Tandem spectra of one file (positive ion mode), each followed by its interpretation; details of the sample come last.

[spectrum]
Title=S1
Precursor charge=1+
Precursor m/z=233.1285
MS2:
    102.055  100 [C4H8NO2+]
    188.071  77 [C11H10NO2+ (loss of C2H7N)]
    146.060  32 [C9H8NO+ (loss of C4H9NO)]
    233.128  30 [C13H17N2O2+ precursor]
    74.061  11 [C3H8NO+]
    86.097  6 [C5H12N+]
    116.071  6 [C5H10NO2+]
    144.081  5 [C10H10N+ (loss of C3H7NO2)]
    91.055  5 [C7H7+]
    132.102  4
Call: [M+H]+ of C13H16N2O2; best candidate, uncertain: 2-(dimethylamino)-3-(1H-indol-3-yl)propanoic acid, CN(C)C(Cc1c[nH]c2ccccc12)C(=O)O. Likely class: Indoles and derivatives. Elutes at 70 s.
Possible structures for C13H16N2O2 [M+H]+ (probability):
  2-(dimethylamino)-3-(1H-indol-3-yl)propanoic acid, CN(C)C(Cc1c[nH]c2ccccc12)C(=O)O (0.70)
  none of these (0.30)

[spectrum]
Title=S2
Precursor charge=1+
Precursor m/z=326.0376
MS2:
    326.037  100 [C11H12N5O3S2+ precursor]
    308.027  80 [C11H10N5O2S2+ (loss of H2O)]
    233.037  51 [C9H7N5OS+•]
    261.031  42 [C10H7N5O2S+•]
    246.045  20 [C10H8N5OS+ (loss of CH4O2S)]
    260.024  17 [C10H6N5O2S+ (loss of CH6OS)]
    84.081  13
    279.994  11
    225.122  11
    232.029  10 [C9H6N5OS+ (loss of C2H6O2S)]
Call: [M+H]+ of C11H11N5O3S2, probably Urothion, CSc1c(C(O)CO)sc2nc3nc(N)[nH]c(=O)c3nc12. Likely class: Pteridines and derivatives. Elutes at 72 s.
Possible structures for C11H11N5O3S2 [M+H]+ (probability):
  Urothion, CSc1c(C(O)CO)sc2nc3nc(N)[nH]c(=O)c3nc12 (0.72)
  none of these (0.28)

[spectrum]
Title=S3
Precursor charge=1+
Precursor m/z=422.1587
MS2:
    210.087  100 [C9H12N3O3+]
    422.159  98 [C19H25ClN5O4+ precursor]
    182.056  31 [C7H8N3O3+]
    192.076  5 [C9H10N3O2+]
    310.157  1
    164.045  1
Call: [M+H]+ of C19H24ClN5O4; best candidate, uncertain: O=c1n(CCCN2CCN(c3ccc(O)c(Cl)c3)CC2)nc2n1C=CC(O)C2O. Elutes at 76 s.
Possible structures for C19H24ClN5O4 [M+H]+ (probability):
  O=c1n(CCCN2CCN(c3ccc(O)c(Cl)c3)CC2)nc2n1C=CC(O)C2O (0.50)
  none of these (0.50)

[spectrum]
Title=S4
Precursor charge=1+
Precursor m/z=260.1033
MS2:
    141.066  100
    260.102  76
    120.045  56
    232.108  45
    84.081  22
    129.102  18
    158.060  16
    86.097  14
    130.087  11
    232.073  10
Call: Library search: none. Tentative formulas, best first: C13H14N3O3+ 0.81. If right, neutral C13H13N3O3, [M+H]+. Assuming C13H14N3O3+: assigned ions: 232.108 C12H14N3O2+, 232.073 C11H10N3O3+, 158.060 C10H8NO+, 141.066 C6H9N2O2+, 120.045 C7H6NO+, 84.081 C5H10N+. Losses from the precursor: CO to 232.108, C2H4 to 232.073. Elutes at 79 s.

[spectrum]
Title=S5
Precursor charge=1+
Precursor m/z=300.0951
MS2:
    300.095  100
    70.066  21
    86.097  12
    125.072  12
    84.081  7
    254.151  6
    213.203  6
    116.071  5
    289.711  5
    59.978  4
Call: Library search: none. Formula: undetermined. Fragments with one fitting formula: 125.072 C6H9N2O+, 116.071 C5H10NO2+, 86.097 C5H12N+, 84.081 C5H10N+, 70.066 C4H8N+. Often a marker: 86.097 (leucine or isoleucine immonium), 84.081 (lysine or pipecolate immonium), 70.066 (proline immonium); isomers are possible. Elutes at 80 s.

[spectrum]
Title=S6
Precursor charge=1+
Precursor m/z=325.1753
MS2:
    325.176  100 [C16H25N2O5+ precursor]
    279.171  23 [C15H23N2O3+ (loss of CH2O2)]
    225.123  8
    179.119  7 [C10H15N2O+]
    195.112  6
    72.082  6 [C4H10N+]
    84.081  6 [C5H10N+]
    207.114  6 [C11H15N2O2+]
    233.037  5
    70.066  4 [C4H8N+]
Call: Tentative composition C16H25N2O5+. Elutes at 85 s.

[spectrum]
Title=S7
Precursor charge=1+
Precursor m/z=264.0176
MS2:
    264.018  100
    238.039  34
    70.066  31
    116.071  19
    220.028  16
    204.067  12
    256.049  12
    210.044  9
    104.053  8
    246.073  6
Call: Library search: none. Formula: undetermined. Losses from the precursor: CO2 to 220.028. Fragments with one fitting formula: 70.066 C4H8N+. Often a marker: 70.066 (proline immonium); isomers are possible. Elutes at 87 s.

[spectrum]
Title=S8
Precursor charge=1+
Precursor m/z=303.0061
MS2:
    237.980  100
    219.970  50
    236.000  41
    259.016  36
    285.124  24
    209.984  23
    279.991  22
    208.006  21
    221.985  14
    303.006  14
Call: Likely iron adduct ion: FeC12H11N2O4+. Elutes at 87 s.

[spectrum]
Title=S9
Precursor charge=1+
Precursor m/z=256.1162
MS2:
    256.115  100 [C10H19NNaO5+ precursor]
    70.066  38 [C4H8N+]
    171.010  14
    211.108  7
    212.036  7
    228.179  7
Call: C10H19NNaO5+; most likely C10H19NO5 as [M+Na]+. No structure assigned. Another ion of the same compound would help confirm this. Elutes at 89 s.

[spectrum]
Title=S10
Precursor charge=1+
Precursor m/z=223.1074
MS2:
    223.108  100 [C11H15N2O3+ precursor]
    180.102  27 [C10H14NO2+ (loss of HNCO)]
    123.056  18 [C6H7N2O+]
    177.055  7 [C10H9O3+ (loss of CH6N2)]
    176.071  6 [C10H10NO2+ (loss of CH5NO)]
    101.060  5 [C5H9O2+ (piece *CCCCC(=O)O)]
    163.124  5
    162.092  5 [C10H12NO+ (loss of CH3NO2)]
    205.050  4
    86.097  4 [C5H12N+]
Call: [M]+ of C11H15N2O3, probably 5-(3-carbamoylpyridin-1-ium-1-yl)pentanoic acid, NC(=O)c1ccc[n+](CCCCC(=O)O)c1. Elutes at 95 s.
Possible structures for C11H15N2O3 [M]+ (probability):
  5-(3-carbamoylpyridin-1-ium-1-yl)pentanoic acid, NC(=O)c1ccc[n+](CCCCC(=O)O)c1 (0.73)
  5-(4-carbamoylpyridin-1-ium-1-yl)pentanoic acid, NC(=O)c1cc[n+](CCCCC(=O)O)cc1 (0.05)
  none of these (0.22)

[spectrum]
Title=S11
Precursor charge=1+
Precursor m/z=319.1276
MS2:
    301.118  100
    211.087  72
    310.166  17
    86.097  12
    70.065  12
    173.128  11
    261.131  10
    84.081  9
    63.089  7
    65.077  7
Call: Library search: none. Tentative formulas, best first: C16H19N2O5+ 0.75; C17H20FN2OS+ 0.09. If right, neutral C16H18N2O5, [M+H]+. Assuming C16H19N2O5+: main product ions: 301.118 C16H17N2O4+, 211.087 C13H11N2O+, 86.097 C5H12N+, 84.081 C5H10N+, 70.065 C4H8N+. Losses from the precursor: H2O to 301.118. Elutes at 97 s.

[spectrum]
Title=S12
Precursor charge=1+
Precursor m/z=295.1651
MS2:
    136.076  100 [C8H10NO+]
    295.165  27 [C15H23N2O4+ precursor]
    86.097  11 [C5H12N+]
    84.082  5 [C5H10N+]
    195.112  4
    242.009  4
    181.049  3
    180.157  3
    171.933  3
    167.940  3
Call: [M+H]+ of C15H22N2O4; probably H-Tyr-Ile-OH, CCC(C)C(NC(=O)C(N)Cc1ccc(O)cc1)C(=O)O or a near isomer. Elutes at 102 s.
Possible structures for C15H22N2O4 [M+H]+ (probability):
  H-Tyr-Ile-OH, CCC(C)C(NC(=O)C(N)Cc1ccc(O)cc1)C(=O)O (0.10)
  H-Tyr-Leu-OH, CC(C)CC(NC(=O)C(N)Cc1ccc(O)cc1)C(=O)O (0.09)
  none of these (0.81)

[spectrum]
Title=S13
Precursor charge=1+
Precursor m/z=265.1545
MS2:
    72.081  100 [C4H10N+]
    120.081  23 [C8H10N+]
    265.156  19 [C14H21N2O3+ precursor]
    166.086  19 [C9H12NO2+ (loss of C5H9NO)]
    86.097  8 [C5H12N+]
    248.090  7
    55.055  5 [C4H7+]
    140.930  5
    93.035  5
    191.148  5
Call: Tentatively Valylphenylalanine, CC(C)C(N)C(=O)NC(Cc1ccccc1)C(=O)O or a related isomer (C14H20N2O3, [M+H]+). Elutes at 103 s.
Possible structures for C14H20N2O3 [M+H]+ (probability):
  Valylphenylalanine, CC(C)C(N)C(=O)NC(Cc1ccccc1)C(=O)O (0.62)
  none of these (0.38)

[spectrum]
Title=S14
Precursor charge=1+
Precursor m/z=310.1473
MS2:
    310.147  100 [C16H24NO3S+ precursor]
    146.027  54 [C5H8NO2S+]
    100.022  10 [C4H6NS+]
    84.081  9 [C5H10N+]
    105.001  4 [C3H5O2S+]
    196.095  3
    110.072  3
    295.210  3
    291.221  3
    210.244  2
Call: C16H24NO3S+; most likely C16H23NO3S as [M+H]+. No structure assigned. A better scan would help confirm this. Elutes at 112 s.

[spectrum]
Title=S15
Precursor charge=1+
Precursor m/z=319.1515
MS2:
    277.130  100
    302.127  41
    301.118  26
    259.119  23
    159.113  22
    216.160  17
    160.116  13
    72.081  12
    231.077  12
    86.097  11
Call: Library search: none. Formula: undetermined. Losses from the precursor: NH3 to 302.127. Fragments with one fitting formula: 159.113 C7H15N2O2+, 86.097 C5H12N+, 72.081 C4H10N+. Elutes at 115 s.

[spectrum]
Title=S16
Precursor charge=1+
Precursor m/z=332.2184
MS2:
    173.129  100 [C8H17N2O2+]
    187.144  54 [C9H19N2O2+]
    86.097  24 [C5H12N+]
    201.123  24 [C9H17N2O3+]
    72.082  23 [C4H10N+]
    101.071  22 [C4H9N2O+]
    129.102  14 [C6H13N2O+]
    74.061  13 [C3H8NO+]
    70.066  11 [C4H8N+]
    128.108  10 [C7H14NO+]
Call: C15H30N3O5+; most likely C15H29N3O5 as [M+H]+. No structure assigned. Elutes at 115 s.
Possible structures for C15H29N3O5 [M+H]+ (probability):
  Thr-Val-Leu, CC(C)CC(NC(=O)C(NC(=O)C(N)C(C)O)C(C)C)C(=O)O (0.20)
  Thr-Val-Ile, CCC(C)C(NC(=O)C(NC(=O)C(N)C(C)O)C(C)C)C(=O)O (0.14)
  none of these (0.66)

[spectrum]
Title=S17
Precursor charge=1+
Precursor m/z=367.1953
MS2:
    367.195  100 [C15H28N4NaO5+ precursor]
    254.110  35
    268.127  34 [C10H19N3NaO4+ (loss of C5H9NO)]
    155.043  31 [C4H8N2NaO3+]
    70.066  11 [C4H8N+]
    86.097  8 [C5H12N+]
    84.081  8 [C5H10N+]
    110.072  6 [C5H8N3+]
    130.087  5 [C6H12NO2+]
    102.055  5 [C4H8NO2+]
Call: C15H28N4NaO5+; most likely C15H28N4O5 as [M+Na]+. No structure assigned. Elutes at 116 s.

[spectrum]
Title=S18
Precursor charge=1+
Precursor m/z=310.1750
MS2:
    310.175  100 [C13H25N3NaO4+ precursor]
    146.027  65
    197.090  40 [C7H14N2NaO3+]
    84.081  26 [C5H10N+]
    86.097  24 [C5H12N+]
    211.106  24 [C8H16N2NaO3+ (loss of C5H9NO)]
    100.022  13
    129.102  13 [C6H13N2O+]
    264.171  11
    70.066  11 [C4H8N+]
Call: C13H25N3NaO4+; most likely C13H25N3O4 as [M+Na]+. No structure assigned. A better scan would help confirm this. Elutes at 119 s.

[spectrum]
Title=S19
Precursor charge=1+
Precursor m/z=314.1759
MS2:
    314.175  100 [C19H24NO3+ precursor]
    58.066  45 [C3H8N+]
    107.050  20 [C7H7O+]
    269.118  19 [C17H17O3+ (loss of C2H7N)]
    84.081  17 [C5H10N+]
    86.097  13 [C5H12N+]
    70.066  13 [C4H8N+]
    72.082  9 [C4H10N+]
    175.075  7 [C11H11O2+]
    129.103  7
Call: Tentatively Lotusine, COc1cc2c(cc1O)CC[N+](C)(C)C2Cc1ccc(O)cc1 or a related isomer (C19H24NO3, [M]+). Elutes at 120 s.
Possible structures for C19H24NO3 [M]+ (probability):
  Oblongine, COc1ccc2c(c1O)C(Cc1ccc(O)cc1)[N+](C)(C)CC2 (0.18)
  Lotusine, COc1cc2c(cc1O)CC[N+](C)(C)C2Cc1ccc(O)cc1 (0.11)
  none of these (0.71)

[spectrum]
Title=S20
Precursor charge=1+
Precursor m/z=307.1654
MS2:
    307.164  100 [C16H23N2O4+ precursor]
    70.066  33 [C4H8N+]
    182.118  32 [C10H16NO2+]
    116.071  31 [C5H10NO2+]
    84.081  19 [C5H10N+]
    96.045  17 [C5H6NO+]
    86.097  13 [C5H12N+]
    129.103  11 [C6H13N2O+]
    114.055  10 [C5H8NO2+]
    122.097  10 [C8H12N+]
Call: C16H23N2O4+; most likely C16H22N2O4 as [M+H]+. No structure assigned. A better scan would help confirm this. Elutes at 120 s.

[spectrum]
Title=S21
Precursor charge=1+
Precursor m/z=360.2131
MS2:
    118.087  100 [C5H12NO2+]
    86.097  97 [C5H12N+]
    72.081  70 [C4H10N+]
    197.129  69 [C10H17N2O2+]
    215.139  64 [C10H19N2O3+]
    201.123  24 [C9H17N2O3+]
    183.113  21 [C9H15N2O2+]
    84.045  21 [C4H6NO+]
    132.102  20 [C6H14NO2+]
    102.055  18 [C4H8NO2+]
Call: Tentatively Glu-Ile-Val, CCC(C)C(NC(=O)C(N)CCC(=O)O)C(=O)NC(C(=O)O)C(C)C or a related isomer (C16H29N3O6, [M+H]+). Elutes at 123 s.
Possible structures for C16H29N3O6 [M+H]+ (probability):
  Glu-Ile-Val, CCC(C)C(NC(=O)C(N)CCC(=O)O)C(=O)NC(C(=O)O)C(C)C (0.34)
  Glu-Leu-Val, CC(C)CC(NC(=O)C(N)CCC(=O)O)C(=O)NC(C(=O)O)C(C)C (0.09)
  none of these (0.57)

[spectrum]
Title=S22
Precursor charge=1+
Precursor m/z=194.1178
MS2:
    194.118  100 [C11H16NO2+ precursor]
    135.044  46 [C8H7O2+ (loss of C3H9N)]
    58.066  14 [C3H8N+]
    166.086  3 [C9H12NO2+ (loss of C2H4)]
    107.049  2 [C7H7O+ (loss of C4H9NO)]
    148.075  2 [C9H10NO+ (loss of C2H6O)]
    84.081  2
    150.129  1
    110.840  1
    62.002  1
Call: [M]+ of C11H16NO2; best candidate, uncertain: (4-carboxyphenyl)methyl-trimethylazanium, C[N+](C)(C)Cc1ccc(C(=O)O)cc1. Elutes at 123 s.
Possible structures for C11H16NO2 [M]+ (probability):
  (4-carboxyphenyl)methyl-trimethylazanium, C[N+](C)(C)Cc1ccc(C(=O)O)cc1 (0.57)
  (3-carboxyphenyl)methyl-trimethylazanium, C[N+](C)(C)Cc1cccc(C(=O)O)c1 (0.06)
  none of these (0.37)

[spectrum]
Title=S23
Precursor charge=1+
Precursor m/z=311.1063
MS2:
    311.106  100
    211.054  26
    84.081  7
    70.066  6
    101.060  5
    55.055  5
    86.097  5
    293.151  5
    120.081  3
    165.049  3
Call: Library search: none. Tentative formulas, best first: C14H19N2O4S+ 0.27. Losses from the precursor: C6H10O4 to 165.049. Fragments with one fitting formula: 120.081 C8H10N+, 101.060 C5H9O2+, 86.097 C5H12N+, 84.081 C5H10N+. Often a marker: 86.097 (leucine or isoleucine immonium), 84.081 (lysine or pipecolate immonium); isomers are possible. Elutes at 123 s.

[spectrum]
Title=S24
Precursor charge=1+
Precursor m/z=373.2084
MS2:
    373.209  100 [C16H29N4O6+ precursor]
    86.097  25 [C5H12N+]
    129.102  20 [C6H13N2O+]
    283.177  19 [C13H23N4O3+ (loss of C3H6O3)]
    84.081  15 [C5H10N+]
    72.081  12 [C4H10N+]
    70.066  11 [C4H8N+]
    132.066  5 [C5H10NO3+]
    245.149  4 [C11H21N2O4+]
    355.197  3
Call: Tentative composition C16H29N4O6+. Elutes at 123 s.

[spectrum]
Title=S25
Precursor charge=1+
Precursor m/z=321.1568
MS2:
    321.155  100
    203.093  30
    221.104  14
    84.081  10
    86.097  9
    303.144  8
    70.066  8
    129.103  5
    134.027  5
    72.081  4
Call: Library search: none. Formula: undetermined. Fragments with one fitting formula: 129.103 C6H13N2O+, 86.097 C5H12N+, 84.081 C5H10N+, 72.081 C4H10N+, 70.066 C4H8N+. Often a marker: 86.097 (leucine or isoleucine immonium), 84.081 (lysine or pipecolate immonium), 70.066 (proline immonium); isomers are possible. Elutes at 125 s.

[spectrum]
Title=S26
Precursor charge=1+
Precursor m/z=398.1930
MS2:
    398.192  100 [C18H28N3O7+ precursor]
    352.187  77 [C17H26N3O5+ (loss of CH2O2)]
    334.176  18 [C17H24N3O4+ (loss of CH2O2 + H2O)]
    316.165  17 [C17H22N3O3+ (loss of CH6O4)]
    110.072  9 [C5H8N3+]
    86.097  6 [C5H12N+]
    84.081  5 [C5H10N+]
    72.081  5 [C4H10N+]
    120.045  5 [C7H6NO+]
    70.066  5 [C4H8N+]
Call: Tentative composition C18H28N3O7+. Elutes at 125 s.

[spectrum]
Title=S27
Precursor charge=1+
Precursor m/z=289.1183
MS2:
    216.102  100 [C13H14NO2+ (loss of C2H3NO2)]
    170.096  60 [C12H12N+]
    272.092  45 [C15H14NO4+ (loss of NH3)]
    289.119  21 [C15H17N2O4+ precursor]
    180.081  20 [C13H10N+]
    210.092  17 [C14H12NO+ (loss of CH5NO3)]
    188.071  16 [C11H10NO2+]
    226.086  11 [C14H12NO2+ (loss of CH5NO2)]
    182.096  7 [C13H12N+]
    130.065  6 [C9H8N+]
Call: [M+H]+ of C15H16N2O4; best candidate, uncertain: O=C(O)CCC1NC(C(=O)O)Cc2c1[nH]c1ccccc21. Elutes at 127 s.
Possible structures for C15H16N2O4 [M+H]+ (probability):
  O=C(O)CCC1NC(C(=O)O)Cc2c1[nH]c1ccccc21 (0.59)
  O=C(O)CCC1(C(=O)O)NCCc2c1[nH]c1ccccc21 (0.04)
  none of these (0.37)

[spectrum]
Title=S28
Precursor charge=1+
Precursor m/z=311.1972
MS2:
    311.197  100 [C16H27N2O4+ precursor]
    211.144  12 [C11H19N2O2+]
    111.092  8 [C6H11N2+]
    211.108  6 [C10H15N2O3+]
    211.053  6
    84.081  6 [C5H10N+]
    101.060  5 [C5H9O2+]
    55.055  4 [C4H7+]
    86.097  4 [C5H12N+]
    70.066  3 [C4H8N+]
Call: Tentative composition C16H27N2O4+. The call may need more than this one scan. Elutes at 127 s.

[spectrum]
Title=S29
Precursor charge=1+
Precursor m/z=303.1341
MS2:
    285.123  100 [C16H17N2O3+ (loss of H2O)]
    303.134  84 [C16H19N2O4+ precursor]
    195.092  53 [C13H11N2+]
    86.097  7 [C5H12N+]
    84.081  7 [C5H10N+]
    207.092  6 [C14H11N2+ (loss of C2H8O4)]
    225.103  5 [C14H13N2O+ (loss of C2H6O3)]
    70.066  5 [C4H8N+]
    72.081  5 [C4H10N+]
    267.114  4 [C16H15N2O2+ (loss of 2 H2O)]
Call: [M+H]+ of C16H18N2O4; best candidate, uncertain: Aspergillspin B, OCC(O)C(O)CC(O)c1nccc2c1[nH]c1ccccc12. Elutes at 128 s.
Possible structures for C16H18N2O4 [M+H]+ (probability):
  Aspergillspin B, OCC(O)C(O)CC(O)c1nccc2c1[nH]c1ccccc12 (0.52)
  none of these (0.48)

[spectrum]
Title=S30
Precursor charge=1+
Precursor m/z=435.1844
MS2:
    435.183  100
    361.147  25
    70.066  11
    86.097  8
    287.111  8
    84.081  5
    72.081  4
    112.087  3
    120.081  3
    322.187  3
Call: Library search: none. Formula: undetermined. Fragments with one fitting formula: 120.081 C8H10N+, 112.087 C5H10N3+, 86.097 C5H12N+, 84.081 C5H10N+, 72.081 C4H10N+. Often a marker: 86.097 (leucine or isoleucine immonium), 84.081 (lysine or pipecolate immonium); isomers are possible. Elutes at 128 s.

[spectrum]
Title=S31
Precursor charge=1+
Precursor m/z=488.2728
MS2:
    86.097  100 [C5H12N+]
    200.139  53 [C9H18N3O2+]
    129.102  24 [C6H13N2O+]
    72.081  20 [C4H10N+]
    228.135  19 [C10H18N3O3+]
    84.081  18 [C5H10N+]
    70.066  18 [C4H8N+]
    261.145  18 [C11H21N2O5+]
    183.114  15 [C9H15N2O2+]
    148.061  12 [C5H10NO4+]
Call: C21H38N5O8+; most likely C21H37N5O8 as [M+H]+. No structure assigned. Elutes at 131 s.

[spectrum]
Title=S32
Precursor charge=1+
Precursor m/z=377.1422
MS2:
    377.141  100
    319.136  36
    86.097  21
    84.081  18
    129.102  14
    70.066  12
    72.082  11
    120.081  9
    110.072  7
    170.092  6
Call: Tentative composition C19H22NO7+. What was isolated is the M+1 isotope of that ion. Elutes at 133 s.

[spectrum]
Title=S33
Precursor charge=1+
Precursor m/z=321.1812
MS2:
    321.181  100 [C17H25N2O4+ precursor]
    221.129  20 [C12H17N2O2+]
    86.097  13 [C5H12N+]
    84.081  10 [C5H10N+]
    70.066  9 [C4H8N+]
    129.103  4 [C6H13N2O+]
    72.082  4 [C4H10N+]
    110.071  3
    101.060  3 [C5H9O2+]
    257.128  2 [C15H17N2O2+ (loss of C2H8O2)]
Call: Tentative composition C17H25N2O4+. Another ion of the same compound would help confirm this. Elutes at 133 s.

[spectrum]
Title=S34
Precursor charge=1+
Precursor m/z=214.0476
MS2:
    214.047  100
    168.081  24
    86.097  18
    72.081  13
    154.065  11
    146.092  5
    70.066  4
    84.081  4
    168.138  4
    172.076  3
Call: Tentative composition C10H9NNaO3+. Another ion of the same compound would help confirm this. Elutes at 134 s.

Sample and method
Sample origin: Homo sapiens
Instrument: Q Exactive
This injection: method: C18 reverse phase, ESI positive, Q Exactive; time: visit T1; clinical group: rheumatoid arthritis; extract: methanol-water (1:1); treatment: anti-inflammatory diet; material: feces
Study: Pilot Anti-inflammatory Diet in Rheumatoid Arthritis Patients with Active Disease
